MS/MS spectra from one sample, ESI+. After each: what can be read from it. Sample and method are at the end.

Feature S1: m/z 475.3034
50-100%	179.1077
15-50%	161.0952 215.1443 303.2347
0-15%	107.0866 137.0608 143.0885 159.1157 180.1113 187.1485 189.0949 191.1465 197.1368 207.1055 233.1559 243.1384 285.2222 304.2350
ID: Best ion formula, uncertain: C28H43O6+. RT = 6.3 min.
Peak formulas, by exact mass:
- 303.2347: C20H31O2+ (loss of C8H12O4)
- 285.2222: C20H29O+ (loss of C8H14O5)
- 243.1384: C16H19O2+
- 233.1559: C15H21O2+
- 215.1443: C15H19O+
- 187.1485: C14H19+
- 179.1077: C11H15O2+
- 137.0608: C8H9O2+
- 107.0866: C8H11+

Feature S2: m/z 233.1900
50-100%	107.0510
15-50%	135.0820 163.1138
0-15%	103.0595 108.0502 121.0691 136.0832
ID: Best ion formula, uncertain: C16H25O+. This spectrum alone may not be enough to confirm it. Some main peaks are unassigned, so the spectrum may be mixed. RT = 6.4 min

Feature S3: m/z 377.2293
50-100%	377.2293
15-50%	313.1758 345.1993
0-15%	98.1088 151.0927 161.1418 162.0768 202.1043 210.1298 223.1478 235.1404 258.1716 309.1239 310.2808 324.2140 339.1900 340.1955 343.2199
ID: Best ion formula, uncertain: C20H34NaO5+. This scan alone may not settle the call. RT = 6.4 min

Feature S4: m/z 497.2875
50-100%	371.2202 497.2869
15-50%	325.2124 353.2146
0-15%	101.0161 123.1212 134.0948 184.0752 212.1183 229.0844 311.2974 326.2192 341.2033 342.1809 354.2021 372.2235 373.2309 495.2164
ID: C28H42NaO6+; most likely C28H42O6 as [M+Na]+. No structure assigned. RT = 6.4 min.
Peak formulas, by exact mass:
- 497.2869: precursor
- 371.2202: C21H32NaO4+ (loss of C7H10O2)
- 353.2146: C23H29O3+ (loss of C5H13NaO3)
- 229.0844: C12H14NaO3+

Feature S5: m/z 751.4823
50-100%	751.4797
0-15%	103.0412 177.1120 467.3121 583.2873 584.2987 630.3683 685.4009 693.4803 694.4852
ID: Best ion formula, uncertain: C36H72NaO14+. This scan alone may not settle the call. RT = 6.4 min

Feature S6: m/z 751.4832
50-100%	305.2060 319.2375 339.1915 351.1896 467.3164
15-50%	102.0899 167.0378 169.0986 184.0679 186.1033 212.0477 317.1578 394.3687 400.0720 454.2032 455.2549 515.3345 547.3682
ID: Best ion formula, uncertain: C36H72NaO14+. This scan alone may not settle the call. RT = 6.4 min

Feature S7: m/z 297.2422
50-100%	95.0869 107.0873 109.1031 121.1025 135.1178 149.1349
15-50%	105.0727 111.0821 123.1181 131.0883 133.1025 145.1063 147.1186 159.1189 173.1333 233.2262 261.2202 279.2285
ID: Composition C18H33O3+; not identified further. This scan alone may not settle the call. Some main peaks are unassigned, so the spectrum may be mixed. RT = 6.5 min

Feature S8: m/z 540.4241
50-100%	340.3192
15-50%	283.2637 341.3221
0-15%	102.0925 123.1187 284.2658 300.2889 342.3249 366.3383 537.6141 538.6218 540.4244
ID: Best ion formula, uncertain: C31H58NO6+. This scan alone may not settle the call. RT = 6.8 min

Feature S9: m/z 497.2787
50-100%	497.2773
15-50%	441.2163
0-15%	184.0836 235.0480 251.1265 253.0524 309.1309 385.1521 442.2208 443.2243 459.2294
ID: Tentatively Cc1c(C)c(S(=O)(=O)NC(N)=NCCCC(N)C(=O)OC(C)(C)C)c(C)c2c1OC(C)(C)CC2 (C24H40N4O5S, [M+H]+). This scan alone may not settle the call. RT = 7.0 min.
Peak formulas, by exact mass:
- 497.2773: precursor
- 441.2163: C20H33N4O5S+ (loss of C4H8)
Candidates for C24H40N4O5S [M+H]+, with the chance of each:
- Cc1c(C)c(S(=O)(=O)NC(N)=NCCCC(N)C(=O)OC(C)(C)C)c(C)c2c1OC(C)(C)CC2 (54%)
- not listed (46%)

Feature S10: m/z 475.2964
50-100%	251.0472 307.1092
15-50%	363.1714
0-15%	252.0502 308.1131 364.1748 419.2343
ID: C28H44O4P+; most likely C28H43O4P as [M+H]+. No structure assigned. Likely class: Organic phosphoric acids and derivatives. RT = 7.0 min.
Peak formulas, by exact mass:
- 363.1714: C20H28O4P+ (loss of C8H16)
- 307.1092: C16H20O4P+ (loss of C12H24)
- 251.0472: C12H12O4P+
Candidates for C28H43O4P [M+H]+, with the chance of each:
- bis(2,4-ditert-butylphenyl) hydrogen phosphate, CC(C)(C)c1ccc(OP(=O)(O)Oc2ccc(C(C)(C)C)cc2C(C)(C)C)c(C(C)(C)C)c1 (30%)
- bis(2,6-ditert-butylphenyl) hydrogen phosphate, CC(C)(C)c1cccc(C(C)(C)C)c1OP(=O)(O)Oc1c(C(C)(C)C)cccc1C(C)(C)C (7%)
- CC(C)(C)CC(C)(C)c1ccc(OP(=O)(O)Oc2ccc(C(C)(C)CC(C)(C)C)cc2)cc1 (4%)
- bis(3,5-ditert-butylphenyl) hydrogen phosphate, CC(C)(C)c1cc(OP(=O)(O)Oc2cc(C(C)(C)C)cc(C(C)(C)C)c2)cc(C(C)(C)C)c1 (3%)
- not listed (56%)

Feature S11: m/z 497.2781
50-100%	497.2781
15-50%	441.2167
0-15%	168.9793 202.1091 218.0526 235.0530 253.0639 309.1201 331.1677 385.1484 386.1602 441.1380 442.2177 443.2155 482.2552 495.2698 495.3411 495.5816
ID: Tentatively Cc1c(C)c(S(=O)(=O)NC(N)=NCCCC(N)C(=O)OC(C)(C)C)c(C)c2c1OC(C)(C)CC2 (C24H40N4O5S, [M+H]+). This scan alone may not settle the call. RT = 7.0 min.
Peak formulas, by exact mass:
- 497.2781: precursor
- 441.2167: C20H33N4O5S+ (loss of C4H8)
Candidates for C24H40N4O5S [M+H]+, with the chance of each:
- Cc1c(C)c(S(=O)(=O)NC(N)=NCCCC(N)C(=O)OC(C)(C)C)c(C)c2c1OC(C)(C)CC2 (54%)
- not listed (46%)

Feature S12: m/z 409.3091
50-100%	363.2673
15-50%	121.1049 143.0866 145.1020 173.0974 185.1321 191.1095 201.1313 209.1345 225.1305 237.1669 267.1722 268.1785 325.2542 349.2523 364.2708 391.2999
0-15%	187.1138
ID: Best ion formula, uncertain: C28H41O2+. This scan alone may not settle the call. RT = 7.1 min

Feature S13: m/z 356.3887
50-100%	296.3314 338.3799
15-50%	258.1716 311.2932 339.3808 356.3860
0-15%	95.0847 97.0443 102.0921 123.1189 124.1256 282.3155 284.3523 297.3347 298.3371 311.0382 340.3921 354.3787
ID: C23H50NO+; most likely C23H49NO as [M+H]+. No structure assigned. RT = 7.1 min.
Peak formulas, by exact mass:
- 356.3860: precursor
- 338.3799: C23H48N+ (loss of H2O)
- 296.3314: C20H42N+ (loss of C3H8O)
- 102.0921: C5H12NO+

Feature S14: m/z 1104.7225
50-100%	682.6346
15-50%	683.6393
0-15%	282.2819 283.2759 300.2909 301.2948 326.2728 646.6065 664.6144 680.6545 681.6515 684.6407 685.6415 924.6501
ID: [M+H]+ of C54H106NO19P; a weak lead is MIPC-D (C24), CCCCCCCCCCCCCCCCCCCCCC(O)C(O)C(=O)NC(COP(=O)(O)OC1C(O)C(O)C(O)C(O)C1OC1OC(CO)C(O)C(O)C1O)C(O)C(O)CCCCCCCCCCCCCC or something close to it. RT = 7.2 min.
Peak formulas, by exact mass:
- 682.6346: C42H84NO5+
- 680.6545: C43H86NO4+
- 300.2909: C18H38NO2+
- 282.2819: C18H36NO+
Candidates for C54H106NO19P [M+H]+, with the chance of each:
- MIPC-D (C24), CCCCCCCCCCCCCCCCCCCCCC(O)C(O)C(=O)NC(COP(=O)(O)OC1C(O)C(O)C(O)C(O)C1OC1OC(CO)C(O)C(O)C1O)C(O)C(O)CCCCCCCCCCCCCC (16%)
- not listed (84%)

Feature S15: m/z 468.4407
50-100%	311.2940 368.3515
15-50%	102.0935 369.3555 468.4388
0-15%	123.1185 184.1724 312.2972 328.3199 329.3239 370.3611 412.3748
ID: Best ion formula, uncertain: C29H58NO3+. This spectrum alone may not be enough to confirm it. RT = 7.3 min.
Peak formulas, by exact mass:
- 468.4388: precursor
- 368.3515: C23H46NO2+ (loss of C6H12O)
- 311.2940: C20H39O2+ (loss of C9H19NO)

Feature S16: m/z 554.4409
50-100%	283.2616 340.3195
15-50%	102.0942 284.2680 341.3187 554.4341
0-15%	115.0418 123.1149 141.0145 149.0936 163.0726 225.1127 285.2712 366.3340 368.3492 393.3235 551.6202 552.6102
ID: Composition C32H60NO6+; not identified further. This scan alone may not settle the call. RT = 7.3 min

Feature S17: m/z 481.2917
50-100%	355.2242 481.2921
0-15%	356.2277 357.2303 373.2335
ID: C28H42NaO5+; most likely C28H42O5 as [M+Na]+. No structure assigned. RT = 7.3 min.
Peak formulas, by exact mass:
- 481.2921: precursor
- 355.2242: C21H32NaO3+ (loss of C7H10O2)
Candidates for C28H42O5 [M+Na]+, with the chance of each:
- Chaxine B, CC(C)C(C)C=CC(C)C1CCC2C(=CC(=O)OC3(C)CCC(O)CC3=O)C(=O)CCC21C (30%)
- CC(C)C(C)C=CC(C)C1CCC2C(=CC(=O)OC3CCC(C)(O)C(=O)C3)C(=O)CCC21C (3%)
- not listed (67%)

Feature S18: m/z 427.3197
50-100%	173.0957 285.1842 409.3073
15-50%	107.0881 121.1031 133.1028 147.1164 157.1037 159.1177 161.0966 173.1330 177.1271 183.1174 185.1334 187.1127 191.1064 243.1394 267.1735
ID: Best ion formula, uncertain: C28H43O3+. RT = 7.3 min.
Peak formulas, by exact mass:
- 285.1842: C19H25O2+ (loss of C9H18O)
- 267.1735: C19H23O+ (loss of C9H20O2)
- 243.1394: C16H19O2+ (loss of C12H24O)
- 191.1064: C12H15O2+
- 187.1127: C13H15O+
- 185.1334: C14H17+
- 183.1174: C14H15+
- 177.1271: C12H17O+
- 173.1330: C13H17+
- 173.0957: C12H13O+
- 161.0966: C11H13O+
- 159.1177: C12H15+
- 147.1164: C11H15+

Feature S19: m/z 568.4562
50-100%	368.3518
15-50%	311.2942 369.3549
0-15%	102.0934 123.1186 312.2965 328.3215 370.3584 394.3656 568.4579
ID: C33H62NO6+; most likely C33H61NO6 as [M+H]+. No structure assigned. This scan alone may not settle the call. RT = 7.4 min.
Peak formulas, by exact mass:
- 568.4579: precursor
- 368.3518: C23H46NO2+
- 311.2942: C20H39O2+
Candidates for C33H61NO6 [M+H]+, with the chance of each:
- CCCCCCCCCCCCCCCCCC(=O)OCCN1C(C)(C)CC(OC(=O)CCC(=O)O)CC1(C)C (in silico) (18%)
- not listed (82%)

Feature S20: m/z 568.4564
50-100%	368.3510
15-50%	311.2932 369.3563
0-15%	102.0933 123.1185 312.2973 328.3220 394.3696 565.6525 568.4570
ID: Best ion formula, uncertain: C33H62NO6+. This scan alone may not settle the call. RT = 7.4 min

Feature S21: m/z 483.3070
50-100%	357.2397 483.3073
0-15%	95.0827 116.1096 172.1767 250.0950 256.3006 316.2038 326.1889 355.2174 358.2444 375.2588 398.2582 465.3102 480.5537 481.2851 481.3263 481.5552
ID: Best ion formula, uncertain: C28H44NaO5+. RT = 7.5 min.
Peak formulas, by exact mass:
- 483.3073: precursor
- 357.2397: C21H34NaO3+ (loss of C7H10O2)
Candidates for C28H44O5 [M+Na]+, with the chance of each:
- Chaxine D, CC(C)C(C)CCC(C)C1CCC2C(=CC(=O)OC3(C)CCC(O)CC3=O)C(=O)CCC21C (32%)
- not listed (68%)

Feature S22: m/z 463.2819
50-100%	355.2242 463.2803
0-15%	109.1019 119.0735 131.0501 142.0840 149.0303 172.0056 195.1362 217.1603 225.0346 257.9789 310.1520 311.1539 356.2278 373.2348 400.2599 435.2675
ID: C28H40NaO4+; most likely C28H40O4 as [M+Na]+. No structure assigned. RT = 7.8 min.
Peak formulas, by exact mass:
- 463.2803: precursor
- 373.2348: C21H34NaO4+ (loss of C7H6)
- 355.2242: C21H32NaO3+ (loss of C7H8O)
Candidates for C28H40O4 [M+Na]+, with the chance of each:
- Jiangxienone, CC(C)C(C)C=CC(C)C1CCC2C(=CC(=O)OC3(C)CCC=CC3=O)C(=O)CCC21C (48%)
- not listed (52%)

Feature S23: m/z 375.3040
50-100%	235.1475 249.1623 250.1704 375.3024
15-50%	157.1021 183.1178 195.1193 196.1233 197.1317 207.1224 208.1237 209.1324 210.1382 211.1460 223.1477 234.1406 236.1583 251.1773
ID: Fragments with one fitting formula: 157.1021 C12H13+. No confident formula. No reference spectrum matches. RT = 7.9 min

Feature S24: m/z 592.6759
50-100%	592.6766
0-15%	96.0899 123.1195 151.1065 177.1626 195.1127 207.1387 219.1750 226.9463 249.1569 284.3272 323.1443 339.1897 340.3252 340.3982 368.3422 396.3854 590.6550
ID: Best ion formula, uncertain: C41H86N+. This scan alone may not settle the call. RT = 8.0 min

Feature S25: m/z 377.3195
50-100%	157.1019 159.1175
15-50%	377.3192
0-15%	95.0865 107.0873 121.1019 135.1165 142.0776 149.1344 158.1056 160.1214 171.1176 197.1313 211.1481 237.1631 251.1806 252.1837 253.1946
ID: Best ion formula, uncertain: C28H41+. RT = 8.0 min.
Peak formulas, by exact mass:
- 377.3192: precursor
- 251.1806: C19H23+ (loss of C9H18)
- 237.1631: C18H21+ (loss of C10H20)
- 171.1176: C13H15+
- 159.1175: C12H15+
- 157.1019: C12H13+

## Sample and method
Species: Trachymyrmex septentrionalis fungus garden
Acquired on: maXis
Extract: dichloromethane:methanol 2:1
Material: fungus garden
Method: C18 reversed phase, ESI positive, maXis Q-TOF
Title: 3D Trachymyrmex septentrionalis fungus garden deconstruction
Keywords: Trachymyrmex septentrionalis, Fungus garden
